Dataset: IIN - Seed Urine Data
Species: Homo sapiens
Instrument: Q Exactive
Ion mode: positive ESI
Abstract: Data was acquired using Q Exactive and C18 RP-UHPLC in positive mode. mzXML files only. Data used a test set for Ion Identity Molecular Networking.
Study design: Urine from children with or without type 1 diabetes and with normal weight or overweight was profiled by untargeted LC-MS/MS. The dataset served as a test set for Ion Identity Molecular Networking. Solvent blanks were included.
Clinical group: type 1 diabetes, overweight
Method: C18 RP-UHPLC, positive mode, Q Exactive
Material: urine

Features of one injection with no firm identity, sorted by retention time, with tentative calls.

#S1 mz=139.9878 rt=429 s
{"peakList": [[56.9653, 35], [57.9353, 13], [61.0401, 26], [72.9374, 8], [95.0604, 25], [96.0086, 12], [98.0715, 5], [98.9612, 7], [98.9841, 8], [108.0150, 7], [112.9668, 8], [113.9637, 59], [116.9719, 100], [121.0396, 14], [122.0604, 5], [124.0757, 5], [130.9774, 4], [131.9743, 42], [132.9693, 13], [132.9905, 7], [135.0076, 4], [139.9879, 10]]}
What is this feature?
Likely inorganic or metal-containing ion. A better scan would help confirm this.

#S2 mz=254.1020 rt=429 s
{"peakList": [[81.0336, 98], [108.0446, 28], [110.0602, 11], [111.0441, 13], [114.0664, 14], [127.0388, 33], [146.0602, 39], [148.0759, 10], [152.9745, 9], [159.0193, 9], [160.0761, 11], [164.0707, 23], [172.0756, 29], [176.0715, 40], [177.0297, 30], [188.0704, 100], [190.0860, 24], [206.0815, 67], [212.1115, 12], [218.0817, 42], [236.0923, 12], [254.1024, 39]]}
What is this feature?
Reads as calcium adduct ion (CaC6H20N3O5+).

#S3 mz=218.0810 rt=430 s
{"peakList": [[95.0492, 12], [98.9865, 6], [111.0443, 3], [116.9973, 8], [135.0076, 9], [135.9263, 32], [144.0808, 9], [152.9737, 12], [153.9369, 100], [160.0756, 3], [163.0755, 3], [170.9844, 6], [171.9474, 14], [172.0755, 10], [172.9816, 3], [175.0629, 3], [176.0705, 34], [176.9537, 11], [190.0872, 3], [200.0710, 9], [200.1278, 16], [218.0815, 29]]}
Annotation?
Ion formula probably C12H12NO3+. This spectrum alone may not be enough to confirm it. Some main peaks are unassigned, so the spectrum may be mixed.

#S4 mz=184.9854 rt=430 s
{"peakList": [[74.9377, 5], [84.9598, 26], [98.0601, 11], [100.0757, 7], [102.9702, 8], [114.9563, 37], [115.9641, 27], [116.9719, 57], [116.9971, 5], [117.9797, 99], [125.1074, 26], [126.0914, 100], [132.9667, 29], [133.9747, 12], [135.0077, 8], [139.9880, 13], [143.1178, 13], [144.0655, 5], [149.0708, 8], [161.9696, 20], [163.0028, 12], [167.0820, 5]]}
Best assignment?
Likely inorganic or metal-containing ion.

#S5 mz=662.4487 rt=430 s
{"peakList": [[57.0704, 7, "C4H9+"], [71.0858, 23, "C5H11+"], [73.0287, 100, "C3H5O2+"], [89.0597, 37, "C4H9O2+"], [133.0860, 7, "C6H13O3+"], [188.0524, 5], [229.2134, 6], [247.2052, 8, "C17H27O+"], [291.2318, 9, "C19H31O2+"], [387.7266, 5]]}
What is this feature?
C34H64NO11+; most likely C34H60O11 as [M+NH4]+. No structure assigned. Class: Benzene and substituted derivatives.
Candidates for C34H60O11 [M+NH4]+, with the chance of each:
  CCCCCCCCCc1ccc(OCCOCCOCCOCCOCCOCCOCCOCCOCCOC=O)cc1 (in silico), p=0.14
  CCCCCCCCCc1ccc(OCCOCCOCCOCCOCCOCCOCCOCCOCCC(=O)O)cc1, p=0.13
  CCCCCCCCCc1ccc(OCCOCCOCCOCCOCCOCCOCCOCCOCC(=O)OC)cc1, p=0.05
  not listed, p=0.68

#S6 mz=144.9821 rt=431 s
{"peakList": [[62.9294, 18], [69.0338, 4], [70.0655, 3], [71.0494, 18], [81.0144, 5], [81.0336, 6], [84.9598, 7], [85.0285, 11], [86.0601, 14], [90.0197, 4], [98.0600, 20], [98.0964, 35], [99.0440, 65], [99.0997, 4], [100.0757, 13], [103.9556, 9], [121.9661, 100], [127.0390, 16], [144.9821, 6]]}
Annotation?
Likely inorganic or metal-containing ion. A better scan would help confirm this.

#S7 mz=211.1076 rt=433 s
{"peakList": [[68.0497, 1, "C4H6N+"], [70.0654, 21, "C4H8N+"], [86.0601, 18, "C4H8NO+"], [98.0600, 7, "C5H8NO+"], [111.0439, 1], [114.0549, 6, "C5H8NO2+ (C5H7NO lost)"], [119.9571, 1], [164.0820, 1], [194.0923, 3], [211.1078, 100, "C10H15N2O3+ (precursor)"]]}
What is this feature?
[M+H]+ of C10H14N2O3; a weak lead is Cyclic-Pro-hyp, O=C1C2CC(O)CN2C(=O)C2CCCN12 or something close to it. Class: Carboxylic acids and derivatives.
Candidates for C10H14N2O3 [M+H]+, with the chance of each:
  Cyclic-Pro-hyp, O=C1C2CC(O)CN2C(=O)C2CCCN12, p=0.61
  not listed, p=0.39

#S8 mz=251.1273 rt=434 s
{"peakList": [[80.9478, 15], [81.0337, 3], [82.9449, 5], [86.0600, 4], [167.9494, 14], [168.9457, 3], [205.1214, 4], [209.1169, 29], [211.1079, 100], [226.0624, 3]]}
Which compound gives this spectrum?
Ion formula probably C14H19O4+. This spectrum alone may not be enough to confirm it. Some main peaks are unassigned, so the spectrum may be mixed.

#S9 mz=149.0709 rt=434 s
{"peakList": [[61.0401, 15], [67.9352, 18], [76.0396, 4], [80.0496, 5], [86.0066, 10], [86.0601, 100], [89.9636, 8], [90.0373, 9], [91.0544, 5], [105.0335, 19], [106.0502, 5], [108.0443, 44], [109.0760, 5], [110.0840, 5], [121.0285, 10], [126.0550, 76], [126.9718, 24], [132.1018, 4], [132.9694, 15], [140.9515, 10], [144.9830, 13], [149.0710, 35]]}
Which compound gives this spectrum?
Ion formula probably C8H9N2O+.

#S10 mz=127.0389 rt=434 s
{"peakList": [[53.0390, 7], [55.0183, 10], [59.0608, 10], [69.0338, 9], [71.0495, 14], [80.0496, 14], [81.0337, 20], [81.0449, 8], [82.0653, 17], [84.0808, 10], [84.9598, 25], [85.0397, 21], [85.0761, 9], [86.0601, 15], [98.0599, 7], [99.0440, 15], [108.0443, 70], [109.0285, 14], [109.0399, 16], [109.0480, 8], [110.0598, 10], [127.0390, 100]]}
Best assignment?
Losses from the precursor: H2O to 109.0285, CO to 99.0440, CH2O2 to 81.0337, C2H2O3 to 53.0390. By mass alone: 109.0285 C6H5O2+, 99.0440 C5H7O2+, 85.0397 C3H5N2O+, 81.0449 C4H5N2+, 81.0337 C5H5O+, 71.0495 C4H7O+, 69.0338 C4H5O+, 55.0183 C3H3O+, 53.0390 C4H5+.

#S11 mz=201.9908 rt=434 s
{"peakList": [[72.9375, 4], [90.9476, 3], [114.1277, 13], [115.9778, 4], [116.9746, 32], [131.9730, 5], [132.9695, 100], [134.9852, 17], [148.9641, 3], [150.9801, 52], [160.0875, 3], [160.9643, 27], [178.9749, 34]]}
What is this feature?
Likely inorganic or metal-containing ion.

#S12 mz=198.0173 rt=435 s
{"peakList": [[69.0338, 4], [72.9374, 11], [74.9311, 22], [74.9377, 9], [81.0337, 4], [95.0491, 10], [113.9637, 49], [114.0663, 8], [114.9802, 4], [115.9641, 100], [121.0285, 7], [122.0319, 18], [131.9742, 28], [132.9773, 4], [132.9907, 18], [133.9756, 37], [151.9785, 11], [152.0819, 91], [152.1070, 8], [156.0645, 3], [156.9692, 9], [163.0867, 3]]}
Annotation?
Likely inorganic or metal-containing ion. A better scan would help confirm this.

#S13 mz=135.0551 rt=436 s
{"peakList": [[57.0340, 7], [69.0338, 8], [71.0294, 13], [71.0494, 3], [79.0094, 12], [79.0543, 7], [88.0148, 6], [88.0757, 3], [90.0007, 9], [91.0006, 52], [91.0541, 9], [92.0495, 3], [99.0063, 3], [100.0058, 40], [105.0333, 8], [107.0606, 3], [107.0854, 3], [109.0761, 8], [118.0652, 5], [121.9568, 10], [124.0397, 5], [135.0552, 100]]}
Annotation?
Ion formula probably C7H7N2O+.

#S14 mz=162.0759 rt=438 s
{"peakList": [[56.0500, 9, "C3H6N+"], [61.0400, 10], [69.0338, 13, "C4H5O+ (C2H7NO3 lost)"], [74.0240, 4], [74.0603, 43, "C3H8NO+ (C3H4O3 lost)"], [76.0395, 32, "C2H6NO2+ (C4H6O2 lost)"], [87.0442, 8, "C4H7O2+ (C2H5NO2 lost)"], [89.0184, 12], [97.0282, 6, "C5H5O2+ (CH7NO2 lost)"], [98.0237, 50, "C4H4NO2+ (C2H8O2 lost)"], [98.0601, 10, "C5H8NO+ (CH2O2 + H2O lost)"], [102.0550, 30, "C4H8NO2+ (C2H4O2 lost)"], [105.0335, 100], [116.0706, 8, "C5H10NO2+ (CH2O2 lost)"], [116.9725, 6], [117.0547, 7, "C5H9O3+ (CH3NO lost)"], [118.0653, 3], [120.0655, 45, "C4H10NO3+ (C2H2O lost)"], [126.0557, 4], [134.0604, 7], [144.0657, 14, "C6H10NO3+ (H2O lost)"], [162.0764, 6, "C6H12NO4+ (precursor)"]]}
What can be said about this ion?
C6H12NO4+; most likely C6H11NO4 as [M+H]+. No structure assigned.
Candidates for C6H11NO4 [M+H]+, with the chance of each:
  N-acetyl-threonine, CC(=O)NC(C(=O)O)C(C)O, p=0.06
  3-hydroxybutyroyl glycine, CC(O)CC(=O)NCC(=O)O, p=0.04
  not listed, p=0.90

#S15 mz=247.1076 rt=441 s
{"peakList": [[56.9652, 4], [84.0446, 45, "C4H6NO+"], [84.9598, 14], [91.0542, 90, "C7H7+"], [109.9540, 4], [116.0023, 4], [124.0869, 100], [129.0657, 71, "C5H9N2O2+"], [134.9861, 6], [136.0757, 17, "C8H10NO+"], [138.9812, 25], [144.9921, 8], [148.0870, 5], [163.0027, 38], [177.9680, 6], [182.9710, 35], [191.1108, 4], [195.9775, 5], [223.9720, 4], [228.1233, 6], [230.1028, 4], [230.1403, 4]]}
What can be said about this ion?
Composition C13H15N2O3+; not identified further. Class: Carboxylic acids and derivatives.
